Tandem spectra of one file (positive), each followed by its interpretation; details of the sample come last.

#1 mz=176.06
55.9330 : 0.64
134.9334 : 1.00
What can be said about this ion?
Likely inorganic or metal-containing ion. This scan alone may not settle the call. (p = 0.78). Eluted at 11.8 min.

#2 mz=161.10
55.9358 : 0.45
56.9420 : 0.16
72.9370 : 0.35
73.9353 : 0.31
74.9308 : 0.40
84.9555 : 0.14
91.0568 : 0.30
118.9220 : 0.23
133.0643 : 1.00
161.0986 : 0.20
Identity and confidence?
Likely inorganic or metal-containing ion. This scan alone may not settle the call. (p = 0.78). Eluted at 11.8 min.

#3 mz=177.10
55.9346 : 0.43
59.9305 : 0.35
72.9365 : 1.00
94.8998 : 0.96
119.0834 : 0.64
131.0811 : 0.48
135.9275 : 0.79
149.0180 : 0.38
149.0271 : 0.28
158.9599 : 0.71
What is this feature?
Likely inorganic or metal-containing ion. (p = 0.80). Eluted at 11.9 min.

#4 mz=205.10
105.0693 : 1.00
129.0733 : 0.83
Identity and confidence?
Likely inorganic or metal-containing ion. This scan alone may not settle the call. (p = 0.78). Eluted at 11.9 min.

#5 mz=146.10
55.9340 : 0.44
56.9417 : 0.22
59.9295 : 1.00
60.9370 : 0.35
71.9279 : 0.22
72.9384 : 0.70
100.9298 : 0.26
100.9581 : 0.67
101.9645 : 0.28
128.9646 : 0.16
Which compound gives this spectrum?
Likely inorganic or metal-containing ion. (p = 0.80). Eluted at 11.9 min.

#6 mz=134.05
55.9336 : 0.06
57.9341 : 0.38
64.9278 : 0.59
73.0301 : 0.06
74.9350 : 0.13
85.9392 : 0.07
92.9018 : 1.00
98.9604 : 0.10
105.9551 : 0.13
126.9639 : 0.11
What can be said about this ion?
Likely inorganic or metal-containing ion. (p = 0.80). Eluted at 12.0 min.

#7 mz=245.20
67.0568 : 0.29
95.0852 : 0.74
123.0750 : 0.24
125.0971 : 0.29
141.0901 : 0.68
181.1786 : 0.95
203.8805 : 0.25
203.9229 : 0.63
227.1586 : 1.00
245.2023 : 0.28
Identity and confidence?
Likely inorganic or metal-containing ion. This scan alone may not settle the call. (p = 0.78). Eluted at 12.1 min.

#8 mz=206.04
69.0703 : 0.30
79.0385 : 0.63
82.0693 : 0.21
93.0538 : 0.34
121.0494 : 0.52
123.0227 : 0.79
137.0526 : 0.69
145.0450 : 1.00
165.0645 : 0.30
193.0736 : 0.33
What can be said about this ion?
Likely inorganic or metal-containing ion. This scan alone may not settle the call. (p = 0.78). Eluted at 12.1 min.

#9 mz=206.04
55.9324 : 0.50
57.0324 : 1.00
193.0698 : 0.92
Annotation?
Likely inorganic or metal-containing ion. This scan alone may not settle the call. (p = 0.78). Eluted at 12.1 min.

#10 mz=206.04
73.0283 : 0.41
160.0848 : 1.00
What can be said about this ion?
Likely inorganic or metal-containing ion. This scan alone may not settle the call. (p = 0.78). Eluted at 12.2 min.

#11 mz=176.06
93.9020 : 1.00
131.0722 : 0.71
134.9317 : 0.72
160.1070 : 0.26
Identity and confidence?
Likely inorganic or metal-containing ion. This scan alone may not settle the call. (p = 0.78). Eluted at 12.2 min.

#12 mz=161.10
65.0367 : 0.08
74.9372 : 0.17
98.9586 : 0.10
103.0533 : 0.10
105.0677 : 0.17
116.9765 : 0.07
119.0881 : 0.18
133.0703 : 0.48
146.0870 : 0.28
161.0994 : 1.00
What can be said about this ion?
Likely inorganic or metal-containing ion. This scan alone may not settle the call. (p = 0.78) The spectrum may be mixed. Eluted at 12.3 min.

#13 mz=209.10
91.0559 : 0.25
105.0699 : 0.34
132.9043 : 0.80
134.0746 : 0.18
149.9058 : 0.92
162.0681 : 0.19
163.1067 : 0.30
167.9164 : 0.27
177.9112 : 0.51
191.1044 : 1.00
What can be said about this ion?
Likely inorganic or metal-containing ion. This scan alone may not settle the call. (p = 0.78). Eluted at 12.3 min.

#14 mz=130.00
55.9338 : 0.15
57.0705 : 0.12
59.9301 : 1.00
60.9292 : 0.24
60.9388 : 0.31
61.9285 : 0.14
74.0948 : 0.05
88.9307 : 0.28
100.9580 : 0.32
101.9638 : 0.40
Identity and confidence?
Likely inorganic or metal-containing ion. (p = 0.80). Eluted at 12.3 min.

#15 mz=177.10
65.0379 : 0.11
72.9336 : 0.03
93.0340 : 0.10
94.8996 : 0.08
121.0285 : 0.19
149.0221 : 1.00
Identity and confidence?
Likely inorganic or metal-containing ion. This scan alone may not settle the call. (p = 0.78). Eluted at 12.3 min.

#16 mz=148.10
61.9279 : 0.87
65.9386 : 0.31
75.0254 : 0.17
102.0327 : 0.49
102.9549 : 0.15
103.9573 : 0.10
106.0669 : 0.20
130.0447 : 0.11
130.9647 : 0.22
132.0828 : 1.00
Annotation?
Likely inorganic or metal-containing ion. This scan alone may not settle the call. (p = 0.78). Eluted at 12.4 min.

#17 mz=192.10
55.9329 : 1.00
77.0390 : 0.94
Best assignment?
Likely inorganic or metal-containing ion. This scan alone may not settle the call. (p = 0.78). Eluted at 12.4 min.

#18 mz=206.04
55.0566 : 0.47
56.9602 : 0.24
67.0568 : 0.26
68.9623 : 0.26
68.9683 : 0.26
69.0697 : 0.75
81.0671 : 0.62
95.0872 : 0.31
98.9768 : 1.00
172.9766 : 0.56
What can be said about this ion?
Likely inorganic or metal-containing ion. This scan alone may not settle the call. (p = 0.78). Eluted at 12.5 min.

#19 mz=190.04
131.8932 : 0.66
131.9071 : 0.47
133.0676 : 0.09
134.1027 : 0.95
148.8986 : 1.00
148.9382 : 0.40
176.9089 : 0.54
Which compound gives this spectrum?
Likely inorganic or metal-containing ion. This scan alone may not settle the call. (p = 0.78). Eluted at 12.6 min.

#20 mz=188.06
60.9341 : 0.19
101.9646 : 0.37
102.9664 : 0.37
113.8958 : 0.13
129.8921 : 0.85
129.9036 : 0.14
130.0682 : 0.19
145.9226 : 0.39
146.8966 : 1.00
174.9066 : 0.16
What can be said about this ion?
Likely inorganic or metal-containing ion. This scan alone may not settle the call. (p = 0.78). Eluted at 12.6 min.

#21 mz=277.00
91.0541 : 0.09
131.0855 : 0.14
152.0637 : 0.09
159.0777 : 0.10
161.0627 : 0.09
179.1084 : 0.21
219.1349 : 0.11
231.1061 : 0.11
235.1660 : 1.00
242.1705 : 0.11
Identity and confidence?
No formula scored well. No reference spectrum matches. Eluted at 12.6 min.

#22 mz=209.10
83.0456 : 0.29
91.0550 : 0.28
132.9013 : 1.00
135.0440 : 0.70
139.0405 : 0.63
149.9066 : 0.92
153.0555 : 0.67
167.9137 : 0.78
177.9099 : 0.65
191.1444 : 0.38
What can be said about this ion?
Likely inorganic or metal-containing ion. This scan alone may not settle the call. (p = 0.78). Eluted at 12.7 min.

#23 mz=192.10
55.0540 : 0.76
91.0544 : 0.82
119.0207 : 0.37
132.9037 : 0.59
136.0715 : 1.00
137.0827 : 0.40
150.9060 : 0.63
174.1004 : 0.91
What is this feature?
Likely inorganic or metal-containing ion. This scan alone may not settle the call. (p = 0.78). Eluted at 12.7 min.

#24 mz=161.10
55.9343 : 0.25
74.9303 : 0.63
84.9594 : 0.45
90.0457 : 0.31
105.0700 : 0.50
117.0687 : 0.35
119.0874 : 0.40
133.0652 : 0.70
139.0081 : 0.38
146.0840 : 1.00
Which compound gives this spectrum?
No formula scored well. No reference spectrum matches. Eluted at 12.7 min.

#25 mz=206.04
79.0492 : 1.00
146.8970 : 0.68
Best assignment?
Likely inorganic or metal-containing ion. This scan alone may not settle the call. (p = 0.78). Eluted at 12.8 min.

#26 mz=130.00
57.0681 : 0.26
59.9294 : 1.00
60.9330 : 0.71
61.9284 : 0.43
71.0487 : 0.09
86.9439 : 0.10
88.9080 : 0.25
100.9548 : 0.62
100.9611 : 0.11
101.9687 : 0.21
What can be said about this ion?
Likely inorganic or metal-containing ion. (p = 0.80). Eluted at 12.8 min.

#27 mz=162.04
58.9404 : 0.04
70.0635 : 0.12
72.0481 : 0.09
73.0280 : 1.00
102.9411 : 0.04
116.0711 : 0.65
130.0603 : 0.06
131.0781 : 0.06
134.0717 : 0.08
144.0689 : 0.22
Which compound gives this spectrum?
No formula scored well. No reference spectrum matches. Eluted at 12.8 min.

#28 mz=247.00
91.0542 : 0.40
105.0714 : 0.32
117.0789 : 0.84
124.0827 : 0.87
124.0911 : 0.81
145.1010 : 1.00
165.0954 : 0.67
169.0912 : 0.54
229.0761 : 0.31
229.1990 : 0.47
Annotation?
No formula scored well. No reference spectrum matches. Eluted at 12.9 min.

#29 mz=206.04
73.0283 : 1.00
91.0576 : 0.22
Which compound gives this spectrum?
Likely siloxane background ion. This scan alone may not settle the call. (p = 0.93). Eluted at 12.9 min.

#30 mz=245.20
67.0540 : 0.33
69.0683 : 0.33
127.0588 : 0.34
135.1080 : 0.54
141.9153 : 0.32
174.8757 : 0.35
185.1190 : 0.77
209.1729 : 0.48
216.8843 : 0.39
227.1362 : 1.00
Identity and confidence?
Likely inorganic or metal-containing ion. This scan alone may not settle the call. (p = 0.78). Eluted at 12.9 min.

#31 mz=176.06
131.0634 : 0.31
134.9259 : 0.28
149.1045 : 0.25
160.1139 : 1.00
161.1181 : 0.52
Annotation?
Likely inorganic or metal-containing ion. This scan alone may not settle the call. (p = 0.78). Eluted at 12.9 min.

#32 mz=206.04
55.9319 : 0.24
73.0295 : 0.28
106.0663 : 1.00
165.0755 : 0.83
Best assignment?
Likely siloxane background ion. This scan alone may not settle the call. (p = 0.93). Eluted at 13.0 min.

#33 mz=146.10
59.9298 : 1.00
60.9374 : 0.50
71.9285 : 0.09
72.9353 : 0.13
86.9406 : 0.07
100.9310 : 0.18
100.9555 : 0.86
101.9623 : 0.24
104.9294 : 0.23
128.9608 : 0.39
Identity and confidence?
Likely inorganic or metal-containing ion. (p = 0.80). Eluted at 13.0 min.

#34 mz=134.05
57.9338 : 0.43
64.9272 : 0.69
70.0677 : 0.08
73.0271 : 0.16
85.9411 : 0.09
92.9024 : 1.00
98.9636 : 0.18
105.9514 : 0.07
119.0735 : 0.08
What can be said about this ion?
Likely inorganic or metal-containing ion. (p = 0.80). Eluted at 13.0 min.

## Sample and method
Sample origin: Mus musculus
Mass spectrometer: ABI Sciex 5600 TripleTOF
Run details: treatment: untreated control; material: serum; genotype: wild type; chromatography: Reversed phase; ACQUITY UPLC BEH C18 (100 x 2.1mm,1.7um)
Project: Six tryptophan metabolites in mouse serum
